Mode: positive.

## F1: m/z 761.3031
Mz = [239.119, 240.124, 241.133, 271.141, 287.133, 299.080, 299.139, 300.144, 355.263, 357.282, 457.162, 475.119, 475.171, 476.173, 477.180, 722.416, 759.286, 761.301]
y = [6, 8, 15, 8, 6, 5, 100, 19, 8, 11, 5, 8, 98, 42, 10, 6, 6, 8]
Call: Tentatively C=CC1=C(C)C(=Cc2[nH]c(Cc3[nH]c(C=C4NC(=O)C(C)=C4C=C)c(C)c3CCC(=O)O)c(CCC(=O)OC3C(O)OC(C(=O)O)C(O)C3O)c2C)NC1=O or a related isomer (C39H44N4O12, [M+H]+). Estimated probability 0.52. RT 295 s.
Ranked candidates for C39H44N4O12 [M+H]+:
  Bilirubin glucuronide, C=CC1=C(C)C(=Cc2[nH]c(Cc3[nH]c(C=C4NC(=O)C(C)=C4C=C)c(C)c3CCC(=O)O)c(CCC(=O)OC3OC(C(=O)O)C(O)C(O)C3O)c2C)NC1=O 0.22
  mono(glucosyluronic acid)bilirubin, C=CC1=C(C)C(=Cc2[nH]c(Cc3[nH]c(C=C4NC(=O)C(C)=C4C=C)c(C)c3CCC(=O)OC3OC(C(=O)O)C(O)C(O)C3O)c(CCC(=O)O)c2C)NC1=O 0.13
  C=CC1=C(C)C(=Cc2[nH]c(Cc3[nH]c(C=C4NC(=O)C(C)=C4C=C)c(C)c3CCC(=O)O)c(CCC(=O)OC3C(O)OC(C(=O)O)C(O)C3O)c2C)NC1=O 0.12
  C=CC1=C(C)C(=Cc2[nH]c(Cc3[nH]c(C=C4NC(=O)C(C)=C4C=C)c(C)c3CCC(=O)OC3C(O)C(O)OC(C(=O)O)C3O)c(CCC(=O)O)c2C)NC1=O 0.04
  C=CC1=C(C)C(=Cc2[nH]c(Cc3[nH]c(C=C4NC(=O)C(C)=C4C=C)c(C)c3CCC(=O)O)c(CCC(=O)OC3C(O)C(O)OC(C(=O)O)C3O)c2C)NC1=O 0.03
  other 0.46
Fragment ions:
  m/z 239.119 C15H15N2O+
  m/z 240.124 C12H18NO4+
  m/z 241.133 C15H17N2O+
  m/z 271.141 C11H19N4O4+
  m/z 299.139 C17H19N2O3+
  m/z 355.263 C24H35O2+
  m/z 457.162 C23H25N2O8+
  m/z 761.301 C39H45N4O12+ (precursor)

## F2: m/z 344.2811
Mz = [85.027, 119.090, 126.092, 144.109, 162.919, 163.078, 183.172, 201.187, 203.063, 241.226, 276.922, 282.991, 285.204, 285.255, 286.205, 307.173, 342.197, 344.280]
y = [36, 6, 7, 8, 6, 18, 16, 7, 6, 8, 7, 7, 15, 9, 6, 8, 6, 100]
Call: Ion formula C19H38NO4+; adduct and structure open. A better scan would help confirm this. RT 297 s.

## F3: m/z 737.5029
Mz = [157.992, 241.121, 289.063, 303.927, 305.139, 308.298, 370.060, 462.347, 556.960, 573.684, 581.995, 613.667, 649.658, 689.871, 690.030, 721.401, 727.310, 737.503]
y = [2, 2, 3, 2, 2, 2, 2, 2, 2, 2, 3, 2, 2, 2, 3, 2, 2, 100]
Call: Tentative composition C36H74NaO13+. This ion alone may not settle the call. RT 324 s.

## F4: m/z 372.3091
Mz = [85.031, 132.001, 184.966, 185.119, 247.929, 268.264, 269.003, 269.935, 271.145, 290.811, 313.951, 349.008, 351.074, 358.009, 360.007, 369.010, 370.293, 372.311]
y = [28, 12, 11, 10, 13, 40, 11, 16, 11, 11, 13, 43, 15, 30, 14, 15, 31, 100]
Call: Ion formula C21H42NO4+; adduct and structure open. A better scan would help confirm this. RT 330 s.

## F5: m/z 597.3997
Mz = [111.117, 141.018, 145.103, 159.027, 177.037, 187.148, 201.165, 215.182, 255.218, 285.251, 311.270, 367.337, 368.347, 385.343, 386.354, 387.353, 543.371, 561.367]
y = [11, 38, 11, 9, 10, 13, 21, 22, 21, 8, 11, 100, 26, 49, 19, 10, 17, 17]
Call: Tentative composition C33H57O9+. Likely class: Steroids and steroid derivatives. Estimated probability 0.89. RT 316 s.
Fragment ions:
  m/z 111.117 C8H15+
  m/z 141.018 C6H5O4+
  m/z 187.148 C14H19+
  m/z 201.165 C15H21+
  m/z 367.337 C27H43+
  m/z 368.347 C27H44+•
  m/z 386.354 C27H46O+•
  m/z 543.371 C33H51O6+ loss of 3 H2O

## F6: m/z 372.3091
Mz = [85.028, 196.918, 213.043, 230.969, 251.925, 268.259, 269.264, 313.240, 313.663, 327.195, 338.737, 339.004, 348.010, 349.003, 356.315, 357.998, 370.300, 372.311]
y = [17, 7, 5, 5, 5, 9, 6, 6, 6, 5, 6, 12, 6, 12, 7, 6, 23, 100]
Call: Ion formula C21H42NO4+; adduct and structure open. A better scan would help confirm this. RT 332 s.

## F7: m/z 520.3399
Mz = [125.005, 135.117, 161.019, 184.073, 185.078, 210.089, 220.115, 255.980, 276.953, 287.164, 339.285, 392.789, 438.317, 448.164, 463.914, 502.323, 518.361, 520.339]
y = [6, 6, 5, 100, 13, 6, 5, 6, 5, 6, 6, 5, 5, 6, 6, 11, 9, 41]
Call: A weak lead: LPC 18:2, C26H50NO7P, [M+H]+. Estimated probability 0.58. RT 339 s.
Fragment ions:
  m/z 135.117 C10H15+
  m/z 184.073 C5H15NO4P+
  m/z 210.089 C7H17NO4P+
  m/z 520.339 C26H51NO7P+ (precursor)

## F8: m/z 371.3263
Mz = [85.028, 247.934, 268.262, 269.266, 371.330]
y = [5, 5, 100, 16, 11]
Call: Tentative composition C21H43N2O3+. A better scan would help confirm this. RT 316 s.

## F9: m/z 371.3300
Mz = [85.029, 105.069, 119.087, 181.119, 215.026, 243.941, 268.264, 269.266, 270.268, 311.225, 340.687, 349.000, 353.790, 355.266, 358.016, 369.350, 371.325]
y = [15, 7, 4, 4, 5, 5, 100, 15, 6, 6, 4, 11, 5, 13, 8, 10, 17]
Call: By mass alone: 105.069 C8H9+, 85.029 C4H5O2+. RT 317 s.

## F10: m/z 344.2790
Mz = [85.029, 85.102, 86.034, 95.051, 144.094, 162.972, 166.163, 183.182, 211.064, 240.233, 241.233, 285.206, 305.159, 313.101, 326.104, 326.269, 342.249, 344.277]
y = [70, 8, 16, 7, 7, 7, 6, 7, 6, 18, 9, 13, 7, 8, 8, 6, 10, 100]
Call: Ranked ion formulas (unconfirmed): C19H38NO4+ 0.88. The first would be C19H37NO4 as [M+H]+. Under C19H38NO4+: assigned ions: 326.269 C19H36NO3+, 285.206 C16H29O4+, 240.233 C15H30NO+, 85.102 C6H13+, 85.029 C4H5O2+. Precursor loses C3H9N to 285.206. RT 296 s.

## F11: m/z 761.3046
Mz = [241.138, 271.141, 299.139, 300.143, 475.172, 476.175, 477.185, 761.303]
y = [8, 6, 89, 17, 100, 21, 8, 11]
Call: Tentatively Bilirubin glucuronide, C=CC1=C(C)C(=Cc2[nH]c(Cc3[nH]c(C=C4NC(=O)C(C)=C4C=C)c(C)c3CCC(=O)O)c(CCC(=O)OC3OC(C(=O)O)C(O)C(O)C3O)c2C)NC1=O or a related isomer (C39H44N4O12, [M+H]+). Likely class: Tetrapyrroles and derivatives. Estimated probability 0.52. RT 297 s.
Ranked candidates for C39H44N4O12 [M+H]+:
  Bilirubin glucuronide, C=CC1=C(C)C(=Cc2[nH]c(Cc3[nH]c(C=C4NC(=O)C(C)=C4C=C)c(C)c3CCC(=O)O)c(CCC(=O)OC3OC(C(=O)O)C(O)C(O)C3O)c2C)NC1=O 0.23
  mono(glucosyluronic acid)bilirubin, C=CC1=C(C)C(=Cc2[nH]c(Cc3[nH]c(C=C4NC(=O)C(C)=C4C=C)c(C)c3CCC(=O)OC3OC(C(=O)O)C(O)C(O)C3O)c(CCC(=O)O)c2C)NC1=O 0.21
  C=CC1=C(C)C(=Cc2[nH]c(Cc3[nH]c(C=C4NC(=O)C(C)=C4C=C)c(C)c3CCC(=O)O)c(CCC(=O)OC3C(O)C(O)OC(C(=O)O)C3O)c2C)NC1=O 0.03
  C=CC1=C(C)C(=Cc2[nH]c(Cc3[nH]c(C=C4NC(=O)C(C)=C4C=C)c(C)c3CCC(=O)O)c(CCC(=O)OC3C(O)OC(C(=O)O)C(O)C3O)c2C)NC1=O 0.03
  other 0.50
Fragment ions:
  m/z 241.138 C8H21N2O6+
  m/z 271.141 C11H19N4O4+
  m/z 299.139 C17H19N2O3+
  m/z 475.172 C23H27N2O9+
  m/z 761.303 C39H45N4O12+ (precursor)

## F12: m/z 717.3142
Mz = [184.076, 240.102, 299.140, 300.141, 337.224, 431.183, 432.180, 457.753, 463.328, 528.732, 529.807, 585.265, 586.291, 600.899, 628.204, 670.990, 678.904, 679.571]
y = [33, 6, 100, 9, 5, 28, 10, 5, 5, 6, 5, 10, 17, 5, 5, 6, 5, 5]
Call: Ranked ion formulas (unconfirmed): C39H49N4O5S2+ 0.21. RT 305 s.

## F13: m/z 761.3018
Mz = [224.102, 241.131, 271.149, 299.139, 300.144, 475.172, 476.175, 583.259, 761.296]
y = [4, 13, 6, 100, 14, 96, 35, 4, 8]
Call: Tentatively Bilirubin glucuronide, C=CC1=C(C)C(=Cc2[nH]c(Cc3[nH]c(C=C4NC(=O)C(C)=C4C=C)c(C)c3CCC(=O)O)c(CCC(=O)OC3OC(C(=O)O)C(O)C(O)C3O)c2C)NC1=O or a related isomer (C39H44N4O12, [M+H]+). Likely class: Tetrapyrroles and derivatives. Estimated probability 0.52. RT 296 s.
Ranked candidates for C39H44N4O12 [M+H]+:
  Bilirubin glucuronide, C=CC1=C(C)C(=Cc2[nH]c(Cc3[nH]c(C=C4NC(=O)C(C)=C4C=C)c(C)c3CCC(=O)O)c(CCC(=O)OC3OC(C(=O)O)C(O)C(O)C3O)c2C)NC1=O 0.23
  mono(glucosyluronic acid)bilirubin, C=CC1=C(C)C(=Cc2[nH]c(Cc3[nH]c(C=C4NC(=O)C(C)=C4C=C)c(C)c3CCC(=O)OC3OC(C(=O)O)C(O)C(O)C3O)c(CCC(=O)O)c2C)NC1=O 0.21
  C=CC1=C(C)C(=Cc2[nH]c(Cc3[nH]c(C=C4NC(=O)C(C)=C4C=C)c(C)c3CCC(=O)O)c(CCC(=O)OC3C(O)C(O)OC(C(=O)O)C3O)c2C)NC1=O 0.03
  C=CC1=C(C)C(=Cc2[nH]c(Cc3[nH]c(C=C4NC(=O)C(C)=C4C=C)c(C)c3CCC(=O)O)c(CCC(=O)OC3C(O)OC(C(=O)O)C(O)C3O)c2C)NC1=O 0.03
  other 0.50
Fragment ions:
  m/z 224.102 C10H14N3O3+
  m/z 299.139 C17H19N2O3+
  m/z 475.172 C23H27N2O9+
  m/z 761.296 C39H45N4O12+ (precursor)

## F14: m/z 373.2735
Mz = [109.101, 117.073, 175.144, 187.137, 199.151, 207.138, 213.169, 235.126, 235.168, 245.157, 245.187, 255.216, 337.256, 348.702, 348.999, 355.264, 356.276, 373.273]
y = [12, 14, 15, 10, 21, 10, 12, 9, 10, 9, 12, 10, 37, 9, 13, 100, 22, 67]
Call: Ion formula C24H37O3+; adduct and structure open. May be an in-source fragment. RT 293 s.

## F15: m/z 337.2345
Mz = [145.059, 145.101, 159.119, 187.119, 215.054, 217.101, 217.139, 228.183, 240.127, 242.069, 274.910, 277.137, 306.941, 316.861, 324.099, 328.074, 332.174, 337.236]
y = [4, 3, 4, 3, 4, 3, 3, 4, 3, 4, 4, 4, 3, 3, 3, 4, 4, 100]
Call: Ion formula C18H34NaO4+; adduct and structure open. This ion alone may not settle the call. RT 292 s.

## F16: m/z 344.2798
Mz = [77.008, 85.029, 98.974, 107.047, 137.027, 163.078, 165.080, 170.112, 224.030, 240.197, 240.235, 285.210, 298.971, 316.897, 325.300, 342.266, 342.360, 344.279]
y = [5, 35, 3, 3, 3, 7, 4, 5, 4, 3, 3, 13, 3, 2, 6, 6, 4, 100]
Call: Tentative composition C19H38NO4+. RT 296 s.

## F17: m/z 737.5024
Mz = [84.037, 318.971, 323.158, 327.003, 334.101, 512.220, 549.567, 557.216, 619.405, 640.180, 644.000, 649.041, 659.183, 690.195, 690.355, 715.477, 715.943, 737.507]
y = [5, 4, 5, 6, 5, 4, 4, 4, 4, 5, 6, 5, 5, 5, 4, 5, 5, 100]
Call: Tentative composition C36H74NaO13+. This ion alone may not settle the call. RT 323 s.

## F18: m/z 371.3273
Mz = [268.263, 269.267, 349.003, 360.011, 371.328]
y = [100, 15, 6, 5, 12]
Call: Tentative composition C21H43N2O3+. Estimated probability 0.78. RT 314 s.
Fragment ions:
  m/z 268.263 C17H34NO+
  m/z 371.328 C21H43N2O3+ (precursor)

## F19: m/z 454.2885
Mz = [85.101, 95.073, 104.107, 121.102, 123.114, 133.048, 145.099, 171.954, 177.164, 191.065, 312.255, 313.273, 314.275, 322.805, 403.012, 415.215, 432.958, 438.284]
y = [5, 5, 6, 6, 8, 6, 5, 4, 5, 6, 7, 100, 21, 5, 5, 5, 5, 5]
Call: By mass alone: 121.102 C9H13+, 104.107 C5H14NO+, 85.101 C6H13+. RT 345 s.

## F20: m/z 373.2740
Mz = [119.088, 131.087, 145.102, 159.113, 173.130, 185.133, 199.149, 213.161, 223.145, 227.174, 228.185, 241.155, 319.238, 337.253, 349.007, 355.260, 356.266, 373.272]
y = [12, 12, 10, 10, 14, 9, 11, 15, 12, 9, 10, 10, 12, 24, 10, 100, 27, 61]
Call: Ion formula C24H37O3+; adduct and structure open. May be an in-source fragment. RT 294 s.

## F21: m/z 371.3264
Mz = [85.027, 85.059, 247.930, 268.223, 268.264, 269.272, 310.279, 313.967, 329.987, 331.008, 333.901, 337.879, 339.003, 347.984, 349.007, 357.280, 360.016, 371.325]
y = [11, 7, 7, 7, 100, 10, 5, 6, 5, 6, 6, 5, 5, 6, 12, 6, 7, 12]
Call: Tentative composition C21H43N2O3+. Estimated probability 0.55. RT 313 s.
Fragment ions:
  m/z 268.264 C17H34NO+
  m/z 371.325 C21H43N2O3+ (precursor)

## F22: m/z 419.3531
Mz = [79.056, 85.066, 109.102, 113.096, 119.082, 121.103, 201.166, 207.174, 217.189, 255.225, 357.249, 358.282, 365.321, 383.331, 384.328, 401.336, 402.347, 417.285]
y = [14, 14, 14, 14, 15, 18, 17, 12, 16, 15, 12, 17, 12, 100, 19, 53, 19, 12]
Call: Tentative composition C27H47O3+. Some main peaks are unassigned, so the spectrum may be mixed. RT 311 s.

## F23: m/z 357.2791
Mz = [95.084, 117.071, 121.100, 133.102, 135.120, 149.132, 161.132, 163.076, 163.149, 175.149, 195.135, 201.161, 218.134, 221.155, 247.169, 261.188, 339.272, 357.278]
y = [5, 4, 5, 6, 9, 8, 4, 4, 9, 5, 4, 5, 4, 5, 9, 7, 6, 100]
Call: Ion formula C24H37O2+; adduct and structure open. RT 296 s.

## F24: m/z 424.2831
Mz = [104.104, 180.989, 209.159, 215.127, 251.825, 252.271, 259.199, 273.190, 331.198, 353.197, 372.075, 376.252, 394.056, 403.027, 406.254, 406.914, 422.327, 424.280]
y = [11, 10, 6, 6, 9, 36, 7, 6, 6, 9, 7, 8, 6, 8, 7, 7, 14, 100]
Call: Tentative composition C20H43NO6P+. A better scan would help confirm this. RT 345 s.

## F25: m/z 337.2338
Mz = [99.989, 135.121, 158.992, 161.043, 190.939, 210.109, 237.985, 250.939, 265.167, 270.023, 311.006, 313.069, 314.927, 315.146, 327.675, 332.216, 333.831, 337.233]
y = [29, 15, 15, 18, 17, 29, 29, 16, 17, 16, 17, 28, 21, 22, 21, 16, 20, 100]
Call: Tentative composition C18H34NaO4+. This ion alone may not settle the call. RT 305 s.

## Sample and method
Organism: Homo sapiens
Mass spectrometer: impact
Run details: material: feces; time: day 2; extract: ethanol-water (9:1); clinical group: healthy; method: C18 reverse phase, ESI positive, Maxis Impact HD
Project: Malawi Legume Study
